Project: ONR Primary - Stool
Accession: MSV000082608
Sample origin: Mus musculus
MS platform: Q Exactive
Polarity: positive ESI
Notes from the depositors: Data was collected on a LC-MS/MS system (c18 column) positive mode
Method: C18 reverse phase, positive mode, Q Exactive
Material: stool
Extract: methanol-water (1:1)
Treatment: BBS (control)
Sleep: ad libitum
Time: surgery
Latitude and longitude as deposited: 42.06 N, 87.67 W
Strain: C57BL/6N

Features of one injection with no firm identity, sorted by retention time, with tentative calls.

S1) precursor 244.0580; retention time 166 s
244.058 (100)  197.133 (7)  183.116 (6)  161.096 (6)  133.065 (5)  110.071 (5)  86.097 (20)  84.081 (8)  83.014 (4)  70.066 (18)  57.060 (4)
Tentative composition C11H11NNaO4+. Another ion of the same compound would help confirm this.

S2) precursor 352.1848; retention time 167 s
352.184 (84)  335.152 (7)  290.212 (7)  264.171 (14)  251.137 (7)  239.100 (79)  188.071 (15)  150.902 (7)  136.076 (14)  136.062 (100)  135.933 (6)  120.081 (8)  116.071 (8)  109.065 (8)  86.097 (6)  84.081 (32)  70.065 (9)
Tentative composition C15H27N3NaO5+. A better scan would help confirm this.

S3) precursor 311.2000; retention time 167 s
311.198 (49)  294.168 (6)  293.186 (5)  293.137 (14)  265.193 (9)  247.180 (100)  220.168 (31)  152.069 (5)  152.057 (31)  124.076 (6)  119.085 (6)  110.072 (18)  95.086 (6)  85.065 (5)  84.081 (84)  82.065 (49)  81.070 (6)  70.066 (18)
Low-mass fragments fit 95.086 C7H11+, 84.081 C5H10N+, 82.065 C5H8N+, 81.070 C6H9+, 70.066 C4H8N+. No confident formula. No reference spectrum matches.

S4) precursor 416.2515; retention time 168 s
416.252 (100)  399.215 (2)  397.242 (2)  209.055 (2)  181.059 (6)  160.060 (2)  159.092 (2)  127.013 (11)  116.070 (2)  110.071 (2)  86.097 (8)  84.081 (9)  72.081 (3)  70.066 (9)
Tentative composition C21H35N3NaO4+. Another ion of the same compound would help confirm this.

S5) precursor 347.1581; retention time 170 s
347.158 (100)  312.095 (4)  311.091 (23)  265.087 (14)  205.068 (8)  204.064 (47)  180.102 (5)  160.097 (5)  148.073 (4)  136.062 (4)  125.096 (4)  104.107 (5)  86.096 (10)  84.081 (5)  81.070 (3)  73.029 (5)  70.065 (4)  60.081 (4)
Low-mass fragments fit 160.097 C7H14NO3+, 104.107 C5H14NO+, 86.096 C5H12N+, 84.081 C5H10N+, 73.029 C3H5O2+. No confident formula. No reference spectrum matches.

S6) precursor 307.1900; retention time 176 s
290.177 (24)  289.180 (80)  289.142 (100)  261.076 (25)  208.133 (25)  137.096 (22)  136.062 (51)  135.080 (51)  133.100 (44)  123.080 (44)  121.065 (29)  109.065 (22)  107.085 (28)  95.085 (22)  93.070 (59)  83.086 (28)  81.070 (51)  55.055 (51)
Mass differences fit H2O to 289.180. Low-mass fragments fit 135.080 C9H11O+, 123.080 C8H11O+, 93.070 C7H9+, 81.070 C6H9+, 55.055 C4H7+. No confident formula. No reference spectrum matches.

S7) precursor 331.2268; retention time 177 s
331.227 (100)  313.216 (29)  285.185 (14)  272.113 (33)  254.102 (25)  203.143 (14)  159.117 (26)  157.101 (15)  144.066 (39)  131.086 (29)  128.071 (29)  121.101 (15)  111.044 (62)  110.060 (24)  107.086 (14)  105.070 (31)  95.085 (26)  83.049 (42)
Mass differences fit H2O to 313.216, C2H6O to 285.185. Low-mass fragments fit 131.086 C10H11+, 128.071 C6H10NO2+, 111.044 C6H7O2+, 105.070 C8H9+, 83.049 C5H7O+. No confident formula. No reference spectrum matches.

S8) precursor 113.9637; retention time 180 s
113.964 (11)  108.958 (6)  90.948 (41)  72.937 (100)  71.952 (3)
Probably not a sample metabolite as such: iron adduct ion, FeC2H4NO+.

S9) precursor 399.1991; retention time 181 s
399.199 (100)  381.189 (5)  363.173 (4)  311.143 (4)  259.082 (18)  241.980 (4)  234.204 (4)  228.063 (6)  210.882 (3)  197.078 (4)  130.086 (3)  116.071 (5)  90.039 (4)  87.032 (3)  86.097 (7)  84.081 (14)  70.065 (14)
Mass differences fit H2O to 381.189. Low-mass fragments fit 130.086 C6H12NO2+, 116.071 C5H10NO2+, 86.097 C5H12N+, 84.081 C5H10N+, 70.065 C4H8N+. No confident formula. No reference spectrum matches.

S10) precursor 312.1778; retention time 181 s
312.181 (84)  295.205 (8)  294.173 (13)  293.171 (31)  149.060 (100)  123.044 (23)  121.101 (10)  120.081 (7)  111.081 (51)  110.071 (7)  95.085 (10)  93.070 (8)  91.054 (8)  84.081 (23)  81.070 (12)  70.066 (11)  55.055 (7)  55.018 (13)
Low-mass fragments fit 111.081 C7H11O+, 84.081 C5H10N+, 81.070 C6H9+, 70.066 C4H8N+, 55.018 C3H3O+. No confident formula. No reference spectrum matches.

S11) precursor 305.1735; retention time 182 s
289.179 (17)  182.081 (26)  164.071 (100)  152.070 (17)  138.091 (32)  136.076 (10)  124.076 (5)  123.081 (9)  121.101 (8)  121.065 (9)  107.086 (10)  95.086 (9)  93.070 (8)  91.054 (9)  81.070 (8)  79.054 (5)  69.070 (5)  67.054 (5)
Low-mass fragments fit 138.091 C8H12NO+, 123.081 C8H11O+, 121.065 C8H9O+, 107.086 C8H11+, 95.086 C7H11+. No confident formula. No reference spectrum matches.

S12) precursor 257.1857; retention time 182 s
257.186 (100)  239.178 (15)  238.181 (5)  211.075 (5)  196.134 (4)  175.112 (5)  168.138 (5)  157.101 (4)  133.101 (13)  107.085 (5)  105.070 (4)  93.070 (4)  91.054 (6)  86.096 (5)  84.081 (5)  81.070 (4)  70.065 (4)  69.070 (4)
Tentative composition C13H25N2O3+. A better scan would help confirm this.

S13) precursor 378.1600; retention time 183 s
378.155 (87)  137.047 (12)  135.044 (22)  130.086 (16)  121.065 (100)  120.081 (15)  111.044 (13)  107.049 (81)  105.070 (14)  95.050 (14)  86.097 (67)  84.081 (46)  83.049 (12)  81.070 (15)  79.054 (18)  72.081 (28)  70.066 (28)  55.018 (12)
Formula candidates: C12H28NO12+, score 0.76. Under C12H28NO12+: fragments: 121.065 C8H9O+, 107.049 C7H7O+. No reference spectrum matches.

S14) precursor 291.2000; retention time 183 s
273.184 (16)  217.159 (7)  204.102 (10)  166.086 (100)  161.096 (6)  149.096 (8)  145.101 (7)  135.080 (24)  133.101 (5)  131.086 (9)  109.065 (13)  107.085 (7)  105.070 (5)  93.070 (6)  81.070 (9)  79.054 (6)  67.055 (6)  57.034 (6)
Low-mass fragments fit 81.070 C6H9+, 79.054 C6H7+, 67.055 C5H7+, 57.034 C3H5O+. No confident formula. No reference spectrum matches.

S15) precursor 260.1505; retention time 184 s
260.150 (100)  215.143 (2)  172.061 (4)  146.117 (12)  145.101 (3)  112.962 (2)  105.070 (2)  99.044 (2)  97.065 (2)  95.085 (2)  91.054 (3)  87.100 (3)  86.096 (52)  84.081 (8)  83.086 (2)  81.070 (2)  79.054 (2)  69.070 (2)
Low-mass fragments fit 86.096 C5H12N+, 84.081 C5H10N+. No confident formula. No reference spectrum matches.

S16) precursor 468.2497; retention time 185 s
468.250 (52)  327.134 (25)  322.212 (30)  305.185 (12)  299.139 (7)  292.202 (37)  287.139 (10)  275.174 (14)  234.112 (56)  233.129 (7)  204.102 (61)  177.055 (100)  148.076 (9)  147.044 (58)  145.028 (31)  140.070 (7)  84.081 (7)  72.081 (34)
Fragments: 204.102 C12H14NO2+, 177.055 C10H9O3+. Tentatively COc1cc(C=CC(=O)NCCCCNCCCNC(=O)C=Cc2ccc(O)cc2)ccc1O or a related isomer (C26H33N3O5, [M+H]+).
Possible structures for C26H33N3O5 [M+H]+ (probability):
COc1cc(C=CC(=O)NCCCN(CCCCN)C(=O)C=Cc2ccc(O)cc2)ccc1O (0.22)
COc1cc(C=CC(=O)N(CCCCN)CCCNC(=O)C=Cc2ccc(O)cc2)ccc1O (0.21)
COc1cc(C=CC(=O)N(CCCN)CCCCNC(=O)C=Cc2ccc(O)cc2)ccc1O (0.05)
COc1cc(C=CC(=O)NCCCCNCCCNC(=O)C=Cc2ccc(O)cc2)ccc1O (0.03)
none of these (0.49)

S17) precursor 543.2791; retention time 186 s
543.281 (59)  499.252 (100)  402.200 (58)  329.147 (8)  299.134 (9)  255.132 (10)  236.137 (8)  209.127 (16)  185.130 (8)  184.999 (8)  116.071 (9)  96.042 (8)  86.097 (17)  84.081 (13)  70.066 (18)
C26H40N4NaO7+; most likely C26H40N4O7 as [M+Na]+. No structure assigned.

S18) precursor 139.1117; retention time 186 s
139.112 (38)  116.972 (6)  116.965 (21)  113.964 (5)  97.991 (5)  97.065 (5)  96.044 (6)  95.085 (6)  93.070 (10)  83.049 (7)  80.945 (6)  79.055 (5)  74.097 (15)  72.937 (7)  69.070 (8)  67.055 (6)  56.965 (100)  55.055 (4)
Mass differences fit C2H6O to 93.070. Fragments: 95.085 C7H11+, 93.070 C7H9+, 83.049 C5H7O+, 69.070 C5H9+. Ion formula C9H15O+; adduct and structure open. Much of the strong signal is not assigned to this ion.

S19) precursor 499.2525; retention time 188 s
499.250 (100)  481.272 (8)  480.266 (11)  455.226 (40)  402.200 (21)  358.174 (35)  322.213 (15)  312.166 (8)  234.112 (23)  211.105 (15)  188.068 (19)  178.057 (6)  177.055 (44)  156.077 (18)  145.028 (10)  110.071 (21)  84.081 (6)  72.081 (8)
Assigned ions: 455.226 C22H32N4NaO5+, 358.174 C17H25N3NaO4+, 177.055 C10H9O3+. C24H36N4NaO6+; most likely C24H36N4O6 as [M+Na]+. No structure assigned.

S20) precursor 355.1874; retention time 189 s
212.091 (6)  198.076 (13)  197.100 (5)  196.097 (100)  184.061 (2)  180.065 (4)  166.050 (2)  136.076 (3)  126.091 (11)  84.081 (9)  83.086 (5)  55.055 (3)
Tentative composition C20H28NaO4+. Another ion of the same compound would help confirm this. Much of the strong signal is not assigned to this ion.

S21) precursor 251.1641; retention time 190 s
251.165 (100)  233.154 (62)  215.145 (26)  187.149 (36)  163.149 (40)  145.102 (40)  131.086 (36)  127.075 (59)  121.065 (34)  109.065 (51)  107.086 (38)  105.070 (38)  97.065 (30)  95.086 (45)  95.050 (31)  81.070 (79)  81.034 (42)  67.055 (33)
Mass differences fit H2O to 233.154, CH2O2 + H2O to 187.149. Low-mass fragments fit 127.075 C7H11O2+, 109.065 C7H9O+, 95.086 C7H11+, 81.070 C6H9+, 81.034 C5H5O+. No confident formula. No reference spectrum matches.

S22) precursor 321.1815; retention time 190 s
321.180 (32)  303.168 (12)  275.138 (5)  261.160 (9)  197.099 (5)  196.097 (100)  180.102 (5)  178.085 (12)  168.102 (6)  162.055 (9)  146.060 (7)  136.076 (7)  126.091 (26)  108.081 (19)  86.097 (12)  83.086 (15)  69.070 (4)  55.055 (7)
Peaks explained: 196.097 C10H14NO3+, 126.091 C7H12NO+, 108.081 C7H10N+, 83.086 C6H11+. Tentative composition C17H25N2O4+.

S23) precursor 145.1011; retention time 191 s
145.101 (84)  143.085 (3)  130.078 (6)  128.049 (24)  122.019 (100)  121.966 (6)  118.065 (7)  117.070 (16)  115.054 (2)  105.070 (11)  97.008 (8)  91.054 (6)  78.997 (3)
Mass differences fit C2H4 to 117.070. Ion formula C11H13+; adduct and structure open.

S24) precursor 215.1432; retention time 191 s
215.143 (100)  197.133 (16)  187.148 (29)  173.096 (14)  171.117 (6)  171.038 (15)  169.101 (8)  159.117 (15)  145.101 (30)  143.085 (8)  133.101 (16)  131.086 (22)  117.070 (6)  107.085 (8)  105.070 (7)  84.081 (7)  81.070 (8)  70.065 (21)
Mass differences fit H2O to 197.133, CO to 187.148, C3H6 to 173.096, C2H6O to 169.101. Low-mass fragments fit 159.117 C12H15+, 145.101 C11H13+, 133.101 C10H13+, 131.086 C10H11+, 107.085 C8H11+. No confident formula. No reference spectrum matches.

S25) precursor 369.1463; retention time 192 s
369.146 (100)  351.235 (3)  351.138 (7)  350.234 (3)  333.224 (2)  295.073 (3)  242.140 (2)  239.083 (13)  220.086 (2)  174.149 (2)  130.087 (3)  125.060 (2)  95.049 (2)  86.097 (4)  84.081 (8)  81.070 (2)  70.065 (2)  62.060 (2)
Low-mass fragments fit 174.149 C9H20NO2+, 130.087 C6H12NO2+, 95.049 C6H7O+, 86.097 C5H12N+, 84.081 C5H10N+. No confident formula. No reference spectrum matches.
